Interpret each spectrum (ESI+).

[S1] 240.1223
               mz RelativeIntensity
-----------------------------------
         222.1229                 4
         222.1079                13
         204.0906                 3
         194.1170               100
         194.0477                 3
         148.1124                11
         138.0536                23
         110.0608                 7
Tentative composition C12H18NO4+. Another ion of the same compound would help confirm this. Retention 14.6 min.
Peak assignments: 110.0608 = C6H8NO+ | 148.1124 = C10H14N+ | 194.1170 = C11H16NO2+

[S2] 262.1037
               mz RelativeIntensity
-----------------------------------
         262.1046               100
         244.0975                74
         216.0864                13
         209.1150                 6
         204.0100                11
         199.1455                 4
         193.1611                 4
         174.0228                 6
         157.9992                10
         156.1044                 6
Tentative composition C12H17NNaO4+. This scan alone may not settle the call. Retention 14.6 min.
Peak assignments: 244.0975 = C12H15NNaO3+ | 262.1046 = C12H17NNaO4+ (precursor)

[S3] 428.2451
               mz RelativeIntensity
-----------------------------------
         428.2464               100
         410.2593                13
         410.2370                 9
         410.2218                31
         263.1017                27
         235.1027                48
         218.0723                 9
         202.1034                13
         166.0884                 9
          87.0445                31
Precursor loses H2O to 410.2370. Low-mass fragments fit 87.0445 C4H7O2+. Retention 14.6 min.

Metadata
Acquired on: TripleTOF 5600
Study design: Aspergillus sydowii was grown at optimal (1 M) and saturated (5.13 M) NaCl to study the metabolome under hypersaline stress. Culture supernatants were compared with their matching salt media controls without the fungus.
Method: TripleTOF 5600+ positive, Phenyl-Hexyl nanoLC
Run type: pooled QC
Project: Untargeted Metabolomics of cell-free extracts from Aspergillus sydowii grown under low- and high-salt conditions
